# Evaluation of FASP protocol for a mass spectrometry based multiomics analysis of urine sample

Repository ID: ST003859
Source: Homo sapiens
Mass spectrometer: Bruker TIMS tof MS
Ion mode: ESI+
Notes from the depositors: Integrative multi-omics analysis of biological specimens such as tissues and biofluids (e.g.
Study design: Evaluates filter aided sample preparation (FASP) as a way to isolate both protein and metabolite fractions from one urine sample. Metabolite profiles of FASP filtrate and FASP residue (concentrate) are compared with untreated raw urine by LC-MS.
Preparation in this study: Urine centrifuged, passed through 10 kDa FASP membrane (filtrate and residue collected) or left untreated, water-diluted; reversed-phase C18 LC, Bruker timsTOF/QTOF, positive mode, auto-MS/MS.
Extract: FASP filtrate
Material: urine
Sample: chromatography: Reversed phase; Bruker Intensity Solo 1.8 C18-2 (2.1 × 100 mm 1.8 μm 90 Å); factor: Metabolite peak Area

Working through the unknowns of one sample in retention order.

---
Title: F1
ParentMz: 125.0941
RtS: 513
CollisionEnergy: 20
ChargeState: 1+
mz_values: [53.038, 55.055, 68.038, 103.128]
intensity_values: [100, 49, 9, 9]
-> Fragments: 55.055 C4H7+, 53.038 C4H5+. Best ion formula, uncertain: C8H13O+.
Ranked candidates for C8H14O2 [M+H-H2O]+: 0.11 Isopropyl tiglate, CC=C(C)C(=O)OC(C)C; 0.89 none of these

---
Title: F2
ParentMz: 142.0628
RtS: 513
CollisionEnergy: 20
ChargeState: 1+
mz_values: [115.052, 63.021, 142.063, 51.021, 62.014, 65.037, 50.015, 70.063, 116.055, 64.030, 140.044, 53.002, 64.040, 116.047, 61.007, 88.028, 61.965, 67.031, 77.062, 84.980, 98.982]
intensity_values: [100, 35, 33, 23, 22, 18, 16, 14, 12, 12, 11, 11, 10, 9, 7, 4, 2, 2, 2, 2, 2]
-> Neutral losses: HCN to 115.052. Best ion formula, uncertain: C10H8N+. A better scan would help confirm this.

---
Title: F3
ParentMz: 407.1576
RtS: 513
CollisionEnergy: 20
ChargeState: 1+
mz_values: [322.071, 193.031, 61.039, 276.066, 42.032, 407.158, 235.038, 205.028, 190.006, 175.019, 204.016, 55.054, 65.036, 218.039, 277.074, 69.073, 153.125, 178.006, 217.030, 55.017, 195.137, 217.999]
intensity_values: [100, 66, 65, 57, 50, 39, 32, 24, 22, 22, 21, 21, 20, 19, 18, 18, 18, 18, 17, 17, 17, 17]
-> By mass alone: 55.054 C4H7+, 55.017 C3H3O+, 42.032 C2H4N+. No formula scored well. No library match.
